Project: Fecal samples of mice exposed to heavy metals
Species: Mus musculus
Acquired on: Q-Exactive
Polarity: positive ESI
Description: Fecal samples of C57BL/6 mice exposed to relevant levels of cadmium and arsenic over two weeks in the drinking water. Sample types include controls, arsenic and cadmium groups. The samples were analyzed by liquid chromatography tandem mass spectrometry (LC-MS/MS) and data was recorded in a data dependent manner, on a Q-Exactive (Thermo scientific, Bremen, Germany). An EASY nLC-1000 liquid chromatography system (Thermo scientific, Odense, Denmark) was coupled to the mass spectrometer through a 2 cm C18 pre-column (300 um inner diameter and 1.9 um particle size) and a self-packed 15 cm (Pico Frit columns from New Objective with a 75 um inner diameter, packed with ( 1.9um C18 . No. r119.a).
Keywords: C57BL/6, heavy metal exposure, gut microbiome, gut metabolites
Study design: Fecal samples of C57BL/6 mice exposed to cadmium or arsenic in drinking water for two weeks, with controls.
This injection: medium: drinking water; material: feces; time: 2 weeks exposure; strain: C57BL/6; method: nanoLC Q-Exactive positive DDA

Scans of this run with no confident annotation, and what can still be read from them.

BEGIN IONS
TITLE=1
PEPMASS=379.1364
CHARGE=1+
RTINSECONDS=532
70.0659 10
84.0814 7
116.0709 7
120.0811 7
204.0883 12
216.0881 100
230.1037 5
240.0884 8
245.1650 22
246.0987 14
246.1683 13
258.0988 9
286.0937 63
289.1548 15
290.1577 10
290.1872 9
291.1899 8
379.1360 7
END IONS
Likely formula C15H18N6O6 ([M+H]+, ion C15H19N6O6+). A better scan would help confirm this.
Fragment ions: 70.0659 = C4H8N+ | 84.0814 = C5H10N+ | 116.0709 = C5H10NO2+ | 120.0811 = C8H10N+ | 245.1650 = C13H19N5+• | 286.0937 = C13H12N5O3+ | 289.1548 = C14H19N5O2+• | 379.1360 = C15H19N6O6+ precursor
Candidates for C15H18N6O6 [M+H]+, with the chance of each: COC(=O)NC(C(=O)O)C(O)Cc1c(C)nc2n(C)c3nc[nH]c3c(=O)n12 (in silico): 0.18 | something else: 0.82

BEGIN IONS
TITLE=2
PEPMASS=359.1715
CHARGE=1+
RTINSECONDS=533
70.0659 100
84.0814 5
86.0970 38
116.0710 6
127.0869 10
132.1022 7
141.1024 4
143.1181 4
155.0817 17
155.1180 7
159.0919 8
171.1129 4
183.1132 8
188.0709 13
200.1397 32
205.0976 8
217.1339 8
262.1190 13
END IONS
Likely O=C(CNC(=O)C1CCCN1)NC(Cc1c[nH]c2ccccc12)C(=O)O or a close isomer (C18H22N4O4, [M+H]+).
Fragment ions: 70.0659 = C4H8N+ | 84.0814 = C5H10N+ | 86.0970 = C5H12N+ | 116.0710 = C5H10NO2+ | 127.0869 = C6H11N2O+ | 132.1022 = C6H14NO2+ | 143.1181 = C7H15N2O+ | 155.0817 = C7H11N2O2+ | 155.1180 = C8H15N2O+ | 159.0919 = C10H11N2+ | 183.1132 = C9H15N2O2+ | 188.0709 = C11H10NO2+ | 200.1397 = C9H18N3O2+ | 205.0976 = C11H13N2O2+ | 217.1339 = C13H17N2O+ | 262.1190 = C13H16N3O3+
Candidates for C18H22N4O4 [M+H]+, with the chance of each: O=C(CNC(=O)C1CCCN1)NC(Cc1c[nH]c2ccccc12)C(=O)O: 0.75 | something else: 0.25

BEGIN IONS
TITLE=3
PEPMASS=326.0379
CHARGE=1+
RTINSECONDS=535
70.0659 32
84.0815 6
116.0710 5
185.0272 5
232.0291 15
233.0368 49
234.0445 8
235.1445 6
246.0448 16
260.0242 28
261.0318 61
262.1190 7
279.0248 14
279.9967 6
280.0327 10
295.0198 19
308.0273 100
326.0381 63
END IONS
Likely Urothion, CSc1c(C(O)CO)sc2nc3nc(N)[nH]c(=O)c3nc12 (C11H11N5O3S2, [M+H]+).
Fragment ions: 70.0659 = C4H8N+ | 185.0272 = C8H9O3S+ | 232.0291 = C9H6N5OS+ | 233.0368 = C9H7N5OS+• | 234.0445 = C9H8N5OS+ | 246.0448 = C10H8N5OS+ | 260.0242 = C10H6N5O2S+ | 261.0318 = C10H7N5O2S+• | 279.0248 = C10H9N5OS2+• | 279.9967 = C9H6N5O2S2+ | 280.0327 = C10H10N5OS2+ | 295.0198 = C10H9N5O2S2+• | 308.0273 = C11H10N5O2S2+ | 326.0381 = C11H12N5O3S2+ precursor
Candidates for C11H11N5O3S2 [M+H]+, with the chance of each: Urothion, CSc1c(C(O)CO)sc2nc3nc(N)[nH]c(=O)c3nc12: 0.76 | something else: 0.24
